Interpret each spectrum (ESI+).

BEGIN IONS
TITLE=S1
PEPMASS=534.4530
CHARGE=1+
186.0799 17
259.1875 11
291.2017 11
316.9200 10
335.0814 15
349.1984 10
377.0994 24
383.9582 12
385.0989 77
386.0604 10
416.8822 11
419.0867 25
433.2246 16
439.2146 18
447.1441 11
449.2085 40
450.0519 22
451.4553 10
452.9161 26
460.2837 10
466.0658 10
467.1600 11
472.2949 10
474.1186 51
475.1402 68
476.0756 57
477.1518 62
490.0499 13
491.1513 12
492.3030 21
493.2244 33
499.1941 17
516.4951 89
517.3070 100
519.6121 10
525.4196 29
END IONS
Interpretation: Ion formula probably C33H60NO4+. A better scan would help confirm this. It comes off at 29.3 min.

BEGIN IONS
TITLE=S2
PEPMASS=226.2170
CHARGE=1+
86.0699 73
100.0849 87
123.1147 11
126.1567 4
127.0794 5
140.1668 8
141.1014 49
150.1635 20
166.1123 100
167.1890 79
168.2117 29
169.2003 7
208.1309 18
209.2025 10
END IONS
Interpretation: Ion formula probably C14H28NO+. A better scan would help confirm this. It comes off at 29.4 min.

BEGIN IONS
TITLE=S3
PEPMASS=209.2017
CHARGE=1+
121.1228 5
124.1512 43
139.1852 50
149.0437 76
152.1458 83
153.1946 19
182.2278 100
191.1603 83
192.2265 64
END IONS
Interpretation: The ion is C13H25N2+. A better scan would help confirm this. It comes off at 29.4 min.

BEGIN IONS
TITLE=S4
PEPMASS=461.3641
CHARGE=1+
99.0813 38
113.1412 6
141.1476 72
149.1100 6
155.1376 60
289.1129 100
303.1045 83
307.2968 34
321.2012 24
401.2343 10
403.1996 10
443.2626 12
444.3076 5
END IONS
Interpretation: Ion formula probably C29H49O4+. A better scan would help confirm this. Some main peaks are unassigned, so the spectrum may be mixed. It comes off at 29.7 min.

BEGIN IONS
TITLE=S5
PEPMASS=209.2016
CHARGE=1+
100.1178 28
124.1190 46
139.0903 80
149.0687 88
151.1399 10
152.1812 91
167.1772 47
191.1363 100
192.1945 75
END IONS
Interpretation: The ion is C13H25N2+. A better scan would help confirm this. It comes off at 29.8 min.

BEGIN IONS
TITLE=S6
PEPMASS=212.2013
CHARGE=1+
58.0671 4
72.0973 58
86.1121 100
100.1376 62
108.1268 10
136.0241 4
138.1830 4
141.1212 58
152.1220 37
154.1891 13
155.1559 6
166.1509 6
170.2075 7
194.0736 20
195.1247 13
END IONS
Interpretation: Ion formula probably C13H26NO+. Some main peaks are unassigned, so the spectrum may be mixed. It comes off at 29.9 min.

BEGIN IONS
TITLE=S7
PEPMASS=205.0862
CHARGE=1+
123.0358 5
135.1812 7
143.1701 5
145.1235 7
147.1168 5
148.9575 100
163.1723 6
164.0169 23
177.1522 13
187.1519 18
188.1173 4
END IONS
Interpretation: Ion formula probably C12H13O3+. A better scan would help confirm this. Some main peaks are unassigned, so the spectrum may be mixed. It comes off at 29.9 min.

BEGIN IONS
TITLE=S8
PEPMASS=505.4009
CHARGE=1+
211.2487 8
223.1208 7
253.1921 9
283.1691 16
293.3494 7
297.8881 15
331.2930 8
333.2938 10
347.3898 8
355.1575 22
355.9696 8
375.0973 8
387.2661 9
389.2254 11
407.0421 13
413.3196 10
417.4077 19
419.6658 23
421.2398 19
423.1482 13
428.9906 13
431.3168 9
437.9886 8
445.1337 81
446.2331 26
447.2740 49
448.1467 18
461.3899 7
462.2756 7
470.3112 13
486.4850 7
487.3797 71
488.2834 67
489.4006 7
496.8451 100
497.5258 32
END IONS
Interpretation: Ion formula probably C30H53N2O4+. A better scan would help confirm this. It comes off at 30.0 min.

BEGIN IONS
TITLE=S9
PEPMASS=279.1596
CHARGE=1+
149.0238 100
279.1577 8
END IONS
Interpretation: Tentatively Dibutyl phthalate, CCCCOC(=O)c1ccccc1C(=O)OCCCC or a related isomer (C16H22O4, [M+H]+). It comes off at 30.4 min.
Structure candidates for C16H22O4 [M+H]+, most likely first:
- 52% Dibutyl phthalate, CCCCOC(=O)c1ccccc1C(=O)OCCCC
- 7% Diisobutyl phthalate, CC(C)COC(=O)c1ccccc1C(=O)OCC(C)C
- 5% Octyl hydrogen phthalate, CCCCCCCCOC(=O)c1ccccc1C(=O)O
- 36% none of these
Peak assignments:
- 149.0238 C8H5O3+
- 279.1577 precursor

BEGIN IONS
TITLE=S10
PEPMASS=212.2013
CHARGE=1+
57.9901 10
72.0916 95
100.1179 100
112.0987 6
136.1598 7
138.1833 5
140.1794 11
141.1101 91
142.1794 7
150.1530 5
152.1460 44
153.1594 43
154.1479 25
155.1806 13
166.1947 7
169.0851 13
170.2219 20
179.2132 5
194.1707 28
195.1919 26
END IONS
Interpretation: Ion formula probably C13H26NO+. It comes off at 30.4 min.

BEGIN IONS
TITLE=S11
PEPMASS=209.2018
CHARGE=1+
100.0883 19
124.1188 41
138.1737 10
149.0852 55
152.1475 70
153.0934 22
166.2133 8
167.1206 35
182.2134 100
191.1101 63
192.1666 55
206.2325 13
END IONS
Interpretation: The ion is C13H25N2+. A better scan would help confirm this. It comes off at 30.6 min.

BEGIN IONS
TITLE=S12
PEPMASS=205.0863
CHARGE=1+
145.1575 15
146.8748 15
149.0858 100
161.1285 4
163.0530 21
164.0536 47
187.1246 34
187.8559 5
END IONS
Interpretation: The ion is C12H13O3+. A better scan would help confirm this. Some main peaks are unassigned, so the spectrum may be mixed. It comes off at 30.7 min.

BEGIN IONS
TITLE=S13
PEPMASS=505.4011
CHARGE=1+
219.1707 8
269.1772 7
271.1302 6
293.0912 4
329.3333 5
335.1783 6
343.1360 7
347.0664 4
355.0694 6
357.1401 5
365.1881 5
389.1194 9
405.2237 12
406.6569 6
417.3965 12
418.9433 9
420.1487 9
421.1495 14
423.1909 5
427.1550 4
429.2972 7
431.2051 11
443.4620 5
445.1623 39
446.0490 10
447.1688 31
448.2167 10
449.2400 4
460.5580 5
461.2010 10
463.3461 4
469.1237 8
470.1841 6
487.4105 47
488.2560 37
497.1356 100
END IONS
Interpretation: Ion formula probably C30H53N2O4+. A better scan would help confirm this. Some main peaks are unassigned, so the spectrum may be mixed. It comes off at 30.9 min.

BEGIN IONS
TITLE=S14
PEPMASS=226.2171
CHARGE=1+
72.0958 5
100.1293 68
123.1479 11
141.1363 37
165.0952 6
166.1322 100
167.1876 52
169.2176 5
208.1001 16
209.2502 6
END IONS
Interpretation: Ion formula probably C14H28NO+. A better scan would help confirm this. It comes off at 30.9 min.

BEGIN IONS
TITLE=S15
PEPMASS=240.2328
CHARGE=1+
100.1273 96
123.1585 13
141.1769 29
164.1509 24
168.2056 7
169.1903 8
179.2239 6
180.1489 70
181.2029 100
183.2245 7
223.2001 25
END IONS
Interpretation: Ion formula probably C15H30NO+. A better scan would help confirm this. It comes off at 30.9 min.

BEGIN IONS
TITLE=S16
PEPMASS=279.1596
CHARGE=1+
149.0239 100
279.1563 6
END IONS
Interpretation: Ion C16H23O4+, likely [M+H]+ of C16H22O4; structure open. Class: Benzene and substituted derivatives. It comes off at 30.9 min.
Structure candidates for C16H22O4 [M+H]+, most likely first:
- 35% Dibutyl phthalate, CCCCOC(=O)c1ccccc1C(=O)OCCCC
- 6% Octyl hydrogen phthalate, CCCCCCCCOC(=O)c1ccccc1C(=O)O
- 6% Diisobutyl phthalate, CC(C)COC(=O)c1ccccc1C(=O)OCC(C)C
- 53% none of these
Peak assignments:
- 149.0239 C8H5O3+
- 279.1563 precursor

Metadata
Sample origin: Homo sapiens
Acquired on: LTQ Velos ETD
Preparation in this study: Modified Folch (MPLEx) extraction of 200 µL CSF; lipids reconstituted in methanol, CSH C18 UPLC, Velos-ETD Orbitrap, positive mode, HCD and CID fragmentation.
Material: cerebrospinal fluid
Clinical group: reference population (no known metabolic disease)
Method: lipidomics LC-MS/MS positive mode
Data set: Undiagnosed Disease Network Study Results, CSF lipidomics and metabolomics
